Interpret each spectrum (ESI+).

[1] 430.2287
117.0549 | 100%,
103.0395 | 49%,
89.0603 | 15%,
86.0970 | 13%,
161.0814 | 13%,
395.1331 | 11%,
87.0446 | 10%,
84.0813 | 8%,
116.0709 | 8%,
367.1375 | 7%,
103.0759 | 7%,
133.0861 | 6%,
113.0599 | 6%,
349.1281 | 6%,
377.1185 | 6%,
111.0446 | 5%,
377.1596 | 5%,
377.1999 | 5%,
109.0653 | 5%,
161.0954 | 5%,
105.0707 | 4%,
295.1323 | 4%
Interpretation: Candidate ion formulas, none certain: C17H36NO11+ (score 0.54, explains 74%). Assuming C17H36NO11+: peaks explained: 161.0814 C7H13O4+, 133.0861 C6H13O3+, 117.0549 C5H9O3+, 113.0599 C6H9O2+, 111.0446 C6H7O2+, 109.0653 C7H9O+, 105.0707 C8H9+, 103.0759 C5H11O2+, 103.0395 C4H7O3+, 89.0603 C4H9O2+, 87.0446 C4H7O2+. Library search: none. It comes off at 268 s.

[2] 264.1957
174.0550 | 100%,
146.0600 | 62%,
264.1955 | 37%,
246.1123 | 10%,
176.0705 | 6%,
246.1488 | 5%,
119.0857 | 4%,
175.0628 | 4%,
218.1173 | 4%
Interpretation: Ion formula probably C16H26NO2+. Some main peaks are unassigned, so the spectrum may be mixed. It comes off at 272 s.

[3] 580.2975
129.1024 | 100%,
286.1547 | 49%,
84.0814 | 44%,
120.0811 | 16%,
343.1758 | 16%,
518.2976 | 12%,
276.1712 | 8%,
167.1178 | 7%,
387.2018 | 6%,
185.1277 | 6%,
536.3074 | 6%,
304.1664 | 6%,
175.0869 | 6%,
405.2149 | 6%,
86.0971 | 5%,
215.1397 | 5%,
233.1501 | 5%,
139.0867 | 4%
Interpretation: Ion formula probably C27H42N5O9+. It comes off at 281 s.
Peak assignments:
m/z 84.0814 C5H10N+
m/z 86.0971 C5H12N+
m/z 120.0811 C8H10N+
m/z 129.1024 C6H13N2O+
m/z 139.0867 C7H11N2O+
m/z 167.1178 C9H15N2O+
m/z 175.0869 C10H11N2O+
m/z 215.1397 C10H19N2O3+
m/z 233.1501 C10H21N2O4+
m/z 276.1712 C15H22N3O2+
m/z 286.1547 C16H20N3O2+
m/z 304.1664 C16H22N3O3+
m/z 343.1758 C17H27O7+
m/z 387.2018 C19H31O8+ (C8H11N5O lost)
m/z 405.2149 C20H29N4O5+ (C7H13NO4 lost)
m/z 518.2976 C26H40N5O6+ (CH2O3 lost)
m/z 536.3074 C26H42N5O7+ (CO2 lost)

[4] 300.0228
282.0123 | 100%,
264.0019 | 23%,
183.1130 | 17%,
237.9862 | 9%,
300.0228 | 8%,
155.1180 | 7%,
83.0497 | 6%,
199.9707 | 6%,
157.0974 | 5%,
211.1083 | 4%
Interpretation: Ion C12H15BrNO3+, likely [M+H]+ of C12H14BrNO3; structure open. It comes off at 279 s.
Peak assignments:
m/z 83.0497 C5H7O+
m/z 199.9707 C7H7BrNO+ (C5H8O2 lost)
m/z 237.9862 C10H9BrNO+ (C2H6O2 lost)
m/z 264.0019 C12H11BrNO+ (2 H2O lost)
m/z 282.0123 C12H13BrNO2+ (H2O lost)
m/z 300.0228 precursor

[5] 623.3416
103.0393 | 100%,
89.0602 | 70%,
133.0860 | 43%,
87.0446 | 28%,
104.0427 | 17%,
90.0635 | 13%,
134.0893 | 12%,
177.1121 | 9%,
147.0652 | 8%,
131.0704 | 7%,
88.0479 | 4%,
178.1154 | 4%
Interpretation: Ion formula probably C33H51O11+. It comes off at 280 s.
Peak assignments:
m/z 87.0446 C4H7O2+
m/z 89.0602 C4H9O2+
m/z 103.0393 C4H7O3+
m/z 131.0704 C6H11O3+
m/z 133.0860 C6H13O3+
m/z 147.0652 C6H11O4+
m/z 177.1121 C8H17O4+

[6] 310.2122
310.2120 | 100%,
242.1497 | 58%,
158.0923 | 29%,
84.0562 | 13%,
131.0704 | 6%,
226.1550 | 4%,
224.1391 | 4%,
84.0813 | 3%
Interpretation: Ion formula probably C16H28N3O3+. It comes off at 279 s.
Peak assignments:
m/z 84.0562 C3H6N3+
m/z 84.0813 C5H10N+
m/z 131.0704 C6H11O3+ (C10H17N3 lost)
m/z 158.0923 C6H12N3O2+ (C10H16O lost)
m/z 224.1391 C11H18N3O2+ (C5H10O lost)
m/z 226.1550 C11H20N3O2+ (C5H8O lost)
m/z 242.1497 C11H20N3O3+ (C5H8 lost)
m/z 310.2120 precursor

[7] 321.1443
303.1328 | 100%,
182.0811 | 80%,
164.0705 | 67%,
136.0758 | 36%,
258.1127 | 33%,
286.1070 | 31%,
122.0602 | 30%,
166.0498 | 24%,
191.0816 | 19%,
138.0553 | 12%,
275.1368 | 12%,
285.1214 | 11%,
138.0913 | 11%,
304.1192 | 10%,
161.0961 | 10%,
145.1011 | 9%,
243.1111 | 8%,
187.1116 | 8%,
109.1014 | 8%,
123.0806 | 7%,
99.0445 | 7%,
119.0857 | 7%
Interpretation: Ion C16H21N2O5+, likely [M+H]+ of C16H20N2O5; structure open. It comes off at 269 s.
Peak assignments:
m/z 99.0445 C5H7O2+
m/z 109.1014 C8H13+
m/z 119.0857 C9H11+
m/z 122.0602 C7H8NO+ (C9H13NO4 lost)
m/z 123.0806 C8H11O+ (C8H10N2O4 lost)
m/z 136.0758 C8H10NO+ (C8H11NO4 lost)
m/z 138.0553 C7H8NO2+ (C9H13NO3 lost)
m/z 138.0913 C8H12NO+ (C8H9NO4 lost)
m/z 145.1011 C11H13+ (C5H8N2O5 lost)
m/z 161.0961 C11H13O+ (C5H8N2O4 lost)
m/z 164.0705 C9H10NO2+ (C7H11NO3 lost)
m/z 166.0498 C8H8NO3+ (C8H13NO2 lost)
m/z 182.0811 C9H12NO3+ (C7H9NO2 lost)
m/z 187.1116 C13H15O+ (C3H6N2O4 lost)
m/z 191.0816 C10H11N2O2+ (C6H10O3 lost)
m/z 258.1127 C15H16NO3+ (CH5NO2 lost)
m/z 304.1192 C16H18NO5+ (NH3 lost)

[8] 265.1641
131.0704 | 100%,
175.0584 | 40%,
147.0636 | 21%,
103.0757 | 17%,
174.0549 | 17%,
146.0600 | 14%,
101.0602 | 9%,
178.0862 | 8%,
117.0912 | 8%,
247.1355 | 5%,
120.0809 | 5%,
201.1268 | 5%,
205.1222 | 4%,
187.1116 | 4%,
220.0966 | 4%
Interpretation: Ion C12H25O6+, likely [M+H]+ of C12H24O6; structure open. It comes off at 276 s.
Peak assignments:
m/z 101.0602 C5H9O2+ (C7H16O4 lost)
m/z 103.0757 C5H11O2+ (C7H14O4 lost)
m/z 117.0912 C6H13O2+ (C6H12O4 lost)
m/z 131.0704 C6H11O3+ (C6H14O3 lost)
Structure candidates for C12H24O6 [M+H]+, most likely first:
18-Crown-6, C1COCCOCCOCCOCCOCCO1 (49%)
none of these (51%)

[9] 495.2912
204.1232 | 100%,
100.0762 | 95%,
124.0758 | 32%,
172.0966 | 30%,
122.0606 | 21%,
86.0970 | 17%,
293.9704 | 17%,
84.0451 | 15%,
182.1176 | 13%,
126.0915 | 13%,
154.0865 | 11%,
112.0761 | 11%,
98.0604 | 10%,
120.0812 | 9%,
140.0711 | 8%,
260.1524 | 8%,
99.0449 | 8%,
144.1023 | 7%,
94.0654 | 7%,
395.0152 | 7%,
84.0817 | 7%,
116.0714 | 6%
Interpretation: Candidate ion formulas, none certain: C22H43N2O10+ (score 0.56, explains 92%). Assuming C22H43N2O10+: assigned ions: 204.1232 C9H18NO4+, 182.1176 C10H16NO2+, 172.0966 C8H14NO3+, 154.0865 C8H12NO2+, 144.1023 C7H14NO2+, 140.0711 C7H10NO2+, 126.0915 C7H12NO+, 124.0758 C7H10NO+, 122.0606 C7H8NO+, 120.0812 C8H10N+, 116.0714 C5H10NO2+, 112.0761 C6H10NO+, 100.0762 C5H10NO+, 99.0449 C5H7O2+, 98.0604 C5H8NO+, 94.0654 C6H8N+, 86.0970 C5H12N+, 84.0817 C5H10N+, 84.0451 C4H6NO+. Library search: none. It comes off at 271 s.

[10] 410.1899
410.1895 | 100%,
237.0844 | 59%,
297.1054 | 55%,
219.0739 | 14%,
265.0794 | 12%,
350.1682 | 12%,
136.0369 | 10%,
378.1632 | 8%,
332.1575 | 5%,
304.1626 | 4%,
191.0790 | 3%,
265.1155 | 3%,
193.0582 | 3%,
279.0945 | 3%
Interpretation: Candidate ion formulas, none certain: C17H29N3NaO7+ (score 0.16, explains 95%). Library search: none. It comes off at 270 s.

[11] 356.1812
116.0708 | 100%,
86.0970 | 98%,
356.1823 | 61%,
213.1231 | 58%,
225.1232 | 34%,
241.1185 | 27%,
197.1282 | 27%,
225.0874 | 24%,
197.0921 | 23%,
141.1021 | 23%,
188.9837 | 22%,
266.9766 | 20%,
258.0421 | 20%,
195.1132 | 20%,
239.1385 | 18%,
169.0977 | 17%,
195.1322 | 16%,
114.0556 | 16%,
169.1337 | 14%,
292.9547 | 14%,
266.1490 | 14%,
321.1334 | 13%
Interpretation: Ion C16H26N3O6+, likely [M+H]+ of C16H25N3O6; structure open. It comes off at 278 s.
Peak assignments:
m/z 86.0970 C5H12N+
m/z 114.0556 C5H8NO2+
m/z 116.0708 C5H10NO2+
m/z 141.1021 C7H13N2O+
m/z 169.0977 C8H13N2O2+ (C8H13NO4 lost)
m/z 169.1337 C9H17N2O+ (C7H9NO5 lost)
m/z 195.1132 C10H15N2O2+ (C6H11NO4 lost)
m/z 197.0921 C9H13N2O3+ (C7H13NO3 lost)
m/z 197.1282 C10H17N2O2+ (C6H9NO4 lost)
m/z 213.1231 C10H17N2O3+ (C6H9NO3 lost)
m/z 225.0874 C10H13N2O4+ (C6H13NO2 lost)
m/z 225.1232 C11H17N2O3+ (C5H9NO3 lost)
m/z 241.1185 C11H17N2O4+ (C5H9NO2 lost)
m/z 356.1823 precursor

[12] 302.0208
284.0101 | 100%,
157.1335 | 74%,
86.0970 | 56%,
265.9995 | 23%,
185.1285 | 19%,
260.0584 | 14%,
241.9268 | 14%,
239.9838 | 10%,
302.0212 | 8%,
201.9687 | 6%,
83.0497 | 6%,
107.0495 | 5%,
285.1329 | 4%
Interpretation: Precursor loses H2O to 284.0101, 2 H2O to 265.9995. By mass alone: 86.0970 C5H12N+, 83.0497 C5H7O+. No formula scored well. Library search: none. It comes off at 279 s.

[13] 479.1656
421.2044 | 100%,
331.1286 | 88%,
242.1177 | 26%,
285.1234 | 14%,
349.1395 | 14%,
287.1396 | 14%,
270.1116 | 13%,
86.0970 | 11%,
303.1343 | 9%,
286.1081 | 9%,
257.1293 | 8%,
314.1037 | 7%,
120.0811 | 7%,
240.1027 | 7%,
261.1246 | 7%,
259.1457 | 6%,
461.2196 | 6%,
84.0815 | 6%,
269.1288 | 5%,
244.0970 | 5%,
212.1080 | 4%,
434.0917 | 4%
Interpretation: By mass alone: 120.0811 C8H10N+, 86.0970 C5H12N+, 84.0815 C5H10N+. No formula scored well. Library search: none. It comes off at 280 s.

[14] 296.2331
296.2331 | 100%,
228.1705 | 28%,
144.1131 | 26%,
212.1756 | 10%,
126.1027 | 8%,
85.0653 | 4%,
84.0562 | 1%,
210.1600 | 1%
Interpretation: Ion C16H30N3O2+, likely [M+H]+ of C16H29N3O2; structure open. It comes off at 280 s.
Peak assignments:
m/z 84.0562 C3H6N3+
m/z 85.0653 C5H9O+
m/z 126.1027 C6H12N3+ (C10H18O2 lost)
m/z 144.1131 C6H14N3O+ (C10H16O lost)
m/z 210.1600 C11H20N3O+ (C5H10O lost)
m/z 212.1756 C11H22N3O+ (C5H8O lost)
m/z 228.1705 C11H22N3O2+ (C5H8 lost)
m/z 296.2331 precursor

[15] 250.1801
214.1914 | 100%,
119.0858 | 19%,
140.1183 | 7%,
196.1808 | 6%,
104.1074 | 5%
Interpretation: Composition C15H24NO2+; not identified further. Some main peaks are unassigned, so the spectrum may be mixed. It comes off at 274 s.

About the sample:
Source given for the study: environmental samples
Acquired on: Q Exactive
Preparation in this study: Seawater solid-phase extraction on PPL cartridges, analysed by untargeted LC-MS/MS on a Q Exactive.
Material: coastal sea water DOM
Extract: PPL solid-phase extraction
Title: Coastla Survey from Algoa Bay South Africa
